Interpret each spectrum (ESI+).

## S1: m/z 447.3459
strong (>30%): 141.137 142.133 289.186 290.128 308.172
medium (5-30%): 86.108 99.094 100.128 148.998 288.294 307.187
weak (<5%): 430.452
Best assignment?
Best ion formula, uncertain: C28H47O4+. Some main peaks are unassigned, so the spectrum may be mixed. RT 1706 s.

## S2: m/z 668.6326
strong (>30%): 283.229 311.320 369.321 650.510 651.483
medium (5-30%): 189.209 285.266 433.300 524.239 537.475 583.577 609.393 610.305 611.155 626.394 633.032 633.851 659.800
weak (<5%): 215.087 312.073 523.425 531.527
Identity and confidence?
Ion formula C45H82NO2+; adduct and structure open. This scan alone may not settle the call. RT 1739 s.

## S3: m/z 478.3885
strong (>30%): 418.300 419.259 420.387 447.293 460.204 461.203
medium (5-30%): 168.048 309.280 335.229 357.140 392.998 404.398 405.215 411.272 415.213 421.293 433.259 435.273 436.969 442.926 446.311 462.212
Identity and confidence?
Best ion formula, uncertain: C29H52NO4+. Some main peaks are unassigned, so the spectrum may be mixed. RT 1733 s.

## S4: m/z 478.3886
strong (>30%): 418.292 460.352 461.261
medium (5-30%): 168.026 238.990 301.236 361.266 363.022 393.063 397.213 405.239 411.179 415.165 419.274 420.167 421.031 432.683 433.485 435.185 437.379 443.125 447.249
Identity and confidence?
Best ion formula, uncertain: C29H52NO4+. Some main peaks are unassigned, so the spectrum may be mixed. RT 1766 s.

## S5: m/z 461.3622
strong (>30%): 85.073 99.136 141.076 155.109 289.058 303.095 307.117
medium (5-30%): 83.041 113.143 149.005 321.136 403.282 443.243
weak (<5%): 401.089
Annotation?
Best ion formula, uncertain: C29H49O4+. Another ion of the same compound would help confirm this. Some main peaks are unassigned, so the spectrum may be mixed. RT 1734 s.

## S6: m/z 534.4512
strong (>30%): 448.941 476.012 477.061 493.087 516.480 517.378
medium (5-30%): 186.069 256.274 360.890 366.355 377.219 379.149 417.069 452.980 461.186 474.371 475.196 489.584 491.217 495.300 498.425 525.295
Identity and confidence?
Best ion formula, uncertain: C33H60NO4+. This scan alone may not settle the call. Some main peaks are unassigned, so the spectrum may be mixed. RT 1755 s.

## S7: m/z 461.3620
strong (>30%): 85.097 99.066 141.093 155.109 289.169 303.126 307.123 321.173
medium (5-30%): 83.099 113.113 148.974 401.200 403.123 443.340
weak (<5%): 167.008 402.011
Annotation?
Best ion formula, uncertain: C29H49O4+. This scan alone may not settle the call. Some main peaks are unassigned, so the spectrum may be mixed. RT 1772 s.

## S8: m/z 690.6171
strong (>30%): 369.339 [C26H43N+•]
medium (5-30%): 672.541 673.555
Best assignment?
Best ion formula, uncertain: C47H80NO2+. Confidence 0.51. RT 1684 s.

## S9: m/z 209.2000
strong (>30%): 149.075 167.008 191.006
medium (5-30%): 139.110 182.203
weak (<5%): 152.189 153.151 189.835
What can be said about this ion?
Best ion formula, uncertain: C13H25N2+. This scan alone may not settle the call. Some main peaks are unassigned, so the spectrum may be mixed. RT 1706 s.

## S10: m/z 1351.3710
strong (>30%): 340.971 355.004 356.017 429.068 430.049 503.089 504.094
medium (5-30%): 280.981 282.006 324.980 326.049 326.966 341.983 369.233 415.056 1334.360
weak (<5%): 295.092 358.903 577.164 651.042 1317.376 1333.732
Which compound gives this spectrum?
Reads as siloxane background ion. This scan alone may not settle the call. Confidence 0.93. RT 1582 s.

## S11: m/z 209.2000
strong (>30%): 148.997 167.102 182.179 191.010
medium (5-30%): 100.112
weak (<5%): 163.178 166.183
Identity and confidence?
Best ion formula, uncertain: C13H25N2+. This scan alone may not settle the call. Some main peaks are unassigned, so the spectrum may be mixed. RT 1750 s.

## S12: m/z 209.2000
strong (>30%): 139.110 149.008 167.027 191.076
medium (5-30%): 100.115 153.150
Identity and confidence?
Best ion formula, uncertain: C13H25N2+. This scan alone may not settle the call. Some main peaks are unassigned, so the spectrum may be mixed. RT 1606 s.

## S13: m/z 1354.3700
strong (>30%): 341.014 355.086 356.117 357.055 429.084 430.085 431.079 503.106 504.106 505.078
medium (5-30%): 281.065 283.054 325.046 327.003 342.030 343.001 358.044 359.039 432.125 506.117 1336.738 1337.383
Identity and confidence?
Reads as siloxane background ion. This scan alone may not settle the call. Confidence 0.93. RT 1583 s.

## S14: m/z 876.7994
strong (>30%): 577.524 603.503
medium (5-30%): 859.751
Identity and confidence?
Best ion formula, uncertain: C55H106NO6+. RT 1681 s.

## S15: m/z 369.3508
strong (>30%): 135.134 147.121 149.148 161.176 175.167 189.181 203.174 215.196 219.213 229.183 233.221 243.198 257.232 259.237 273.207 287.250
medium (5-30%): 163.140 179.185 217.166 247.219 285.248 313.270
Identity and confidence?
Best ion formula, uncertain: C27H45+. This scan alone may not settle the call. Some main peaks are unassigned, so the spectrum may be mixed. RT 1736 s.

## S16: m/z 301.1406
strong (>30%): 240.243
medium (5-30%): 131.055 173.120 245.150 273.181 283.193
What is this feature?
Best ion formula, uncertain: C16H22NaO4+. RT 1725 s.

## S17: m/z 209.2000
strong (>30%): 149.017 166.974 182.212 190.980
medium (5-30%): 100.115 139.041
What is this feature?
Best ion formula, uncertain: C13H25N2+. This scan alone may not settle the call. Some main peaks are unassigned, so the spectrum may be mixed. RT 1667 s.

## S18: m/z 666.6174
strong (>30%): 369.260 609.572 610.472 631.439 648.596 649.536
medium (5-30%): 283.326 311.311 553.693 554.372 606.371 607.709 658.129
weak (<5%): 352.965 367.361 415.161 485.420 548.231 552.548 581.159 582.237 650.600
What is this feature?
Ion formula C45H80NO2+; adduct and structure open. This scan alone may not settle the call. Some main peaks are unassigned, so the spectrum may be mixed. RT 1709 s.

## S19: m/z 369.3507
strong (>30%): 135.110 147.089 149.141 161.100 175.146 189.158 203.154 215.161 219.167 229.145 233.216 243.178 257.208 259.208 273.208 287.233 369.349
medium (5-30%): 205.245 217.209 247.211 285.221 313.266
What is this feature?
Ion formula C27H45+; adduct and structure open. This scan alone may not settle the call. Some main peaks are unassigned, so the spectrum may be mixed. RT 1700 s.

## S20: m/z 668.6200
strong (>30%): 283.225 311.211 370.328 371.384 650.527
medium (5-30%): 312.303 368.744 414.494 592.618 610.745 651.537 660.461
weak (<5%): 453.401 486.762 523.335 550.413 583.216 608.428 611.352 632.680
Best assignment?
Best ion formula, uncertain: C41H82NO5+. This scan alone may not settle the call. RT 1703 s.

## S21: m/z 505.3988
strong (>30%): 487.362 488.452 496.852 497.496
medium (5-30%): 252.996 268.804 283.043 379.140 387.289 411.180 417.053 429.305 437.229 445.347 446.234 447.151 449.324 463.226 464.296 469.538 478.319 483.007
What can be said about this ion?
Best ion formula, uncertain: C30H53N2O4+. This scan alone may not settle the call. RT 1704 s.

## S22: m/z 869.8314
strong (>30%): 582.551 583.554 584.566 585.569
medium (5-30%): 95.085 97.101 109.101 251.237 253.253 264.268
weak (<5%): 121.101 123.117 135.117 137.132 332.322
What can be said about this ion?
Low-mass fragments fit 109.101 C8H13+, 97.101 C7H13+, 95.085 C7H11+. RT 1694 s.

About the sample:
Acquired on: LTQ Velos ETD
Sample: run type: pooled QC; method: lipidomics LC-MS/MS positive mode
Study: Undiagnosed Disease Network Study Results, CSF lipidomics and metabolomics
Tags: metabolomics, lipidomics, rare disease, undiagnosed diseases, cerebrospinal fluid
